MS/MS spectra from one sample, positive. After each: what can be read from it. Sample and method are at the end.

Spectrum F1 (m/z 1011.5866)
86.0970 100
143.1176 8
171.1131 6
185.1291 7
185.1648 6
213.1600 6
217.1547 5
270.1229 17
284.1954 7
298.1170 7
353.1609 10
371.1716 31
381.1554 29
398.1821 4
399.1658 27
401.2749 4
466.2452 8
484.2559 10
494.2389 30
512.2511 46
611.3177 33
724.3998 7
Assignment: Small ions: 171.1131 C8H15N2O2+, 86.0970 C5H12N+. No formula scored well. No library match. RT 9.3 min.

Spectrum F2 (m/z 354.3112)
81.0704 10 C6H9+
83.0861 5 C6H11+
85.0766 100 C4H9N2+
95.0860 10 C7H11+
97.1015 4 C7H13+
109.1015 6 C8H13+
111.0555 4
121.1013 4
123.1168 10 C9H15+
133.1012 4
135.1170 4
141.1272 6 C9H17O+
210.2214 21 C14H28N+ loss of C6H12N2O2
217.1950 5
226.2532 4
228.2321 29 C14H30NO+ loss of C6H10N2O
251.1271 4
252.2321 31 C16H30NO+ loss of C4H10N2O
319.1920 5
319.2743 27 C20H35N2O+ loss of H2O + NH3
336.3005 41 C20H38N3O+ loss of H2O
354.3112 49 C20H40N3O2+ (precursor)
Assignment: Ion C20H40N3O2+, likely [M+H]+ of C20H39N3O2; structure open. (p = 0.83). RT 9.3 min.

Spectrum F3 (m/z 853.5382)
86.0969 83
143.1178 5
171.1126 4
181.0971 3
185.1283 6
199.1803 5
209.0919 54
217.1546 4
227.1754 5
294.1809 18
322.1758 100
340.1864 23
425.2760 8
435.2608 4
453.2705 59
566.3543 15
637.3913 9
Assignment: Small ions: 143.1178 C7H15N2O+, 86.0969 C5H12N+. No formula scored well. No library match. RT 9.3 min.

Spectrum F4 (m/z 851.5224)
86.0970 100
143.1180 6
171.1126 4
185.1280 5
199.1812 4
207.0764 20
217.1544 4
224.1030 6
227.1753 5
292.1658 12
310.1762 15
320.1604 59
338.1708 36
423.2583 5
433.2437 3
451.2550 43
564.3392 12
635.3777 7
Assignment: Small ions: 143.1180 C7H15N2O+, 86.0970 C5H12N+. No formula scored well. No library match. RT 9.3 min.

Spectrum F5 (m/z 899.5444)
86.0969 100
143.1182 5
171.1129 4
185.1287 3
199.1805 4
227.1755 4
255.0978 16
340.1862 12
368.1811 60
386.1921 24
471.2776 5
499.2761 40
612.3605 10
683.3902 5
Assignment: Small ions: 143.1182 C7H15N2O+, 86.0969 C5H12N+. No formula scored well. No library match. RT 9.3 min.

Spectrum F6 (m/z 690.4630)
89.0602 14 C4H9O2+ (piece *CCOCCO)
133.0860 10 C6H13O3+ (piece *CCOCCOCCO)
171.1379 100 C10H19O2+ (piece *CCOC(=O)CCCCCCC)
196.0970 5 C10H14NO3+
Assignment: [M+NH4]+ of C32H64O14, probably CCCCCCCC(=O)OCCOCCOCCOCCOCCOCCOCCOCCOCCOCCOCCOCCO. Likely class: Fatty Acyls. (p = 0.75). RT 9.3 min.
Ranked candidates for C32H64O14 [M+NH4]+: CCCCCCCC(=O)OCCOCCOCCOCCOCCOCCOCCOCCOCCOCCOCCOCCO: 75%; something else: 25%

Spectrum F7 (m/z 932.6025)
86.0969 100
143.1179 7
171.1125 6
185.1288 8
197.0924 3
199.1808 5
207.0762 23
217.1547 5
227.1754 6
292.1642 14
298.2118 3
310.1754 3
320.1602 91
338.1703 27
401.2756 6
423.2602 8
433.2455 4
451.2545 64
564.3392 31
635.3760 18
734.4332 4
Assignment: Small ions: 143.1179 C7H15N2O+, 86.0969 C5H12N+. No formula scored well. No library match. RT 9.4 min.

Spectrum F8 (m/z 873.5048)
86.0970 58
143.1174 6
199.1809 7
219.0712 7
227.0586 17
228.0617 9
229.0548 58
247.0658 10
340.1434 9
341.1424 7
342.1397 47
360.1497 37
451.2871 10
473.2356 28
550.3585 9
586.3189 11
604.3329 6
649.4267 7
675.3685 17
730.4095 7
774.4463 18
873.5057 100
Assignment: Small ions: 86.0970 C5H12N+. No formula scored well. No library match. RT 9.3 min.

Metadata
Source given for the study: environmental samples
Acquired on: Q Exactive
Study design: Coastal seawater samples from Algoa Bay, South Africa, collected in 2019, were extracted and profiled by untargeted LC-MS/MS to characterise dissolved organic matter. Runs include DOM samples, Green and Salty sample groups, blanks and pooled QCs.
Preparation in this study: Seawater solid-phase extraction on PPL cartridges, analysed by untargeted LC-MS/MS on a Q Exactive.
Material: coastal sea water DOM
Extract: PPL solid-phase extraction
Title: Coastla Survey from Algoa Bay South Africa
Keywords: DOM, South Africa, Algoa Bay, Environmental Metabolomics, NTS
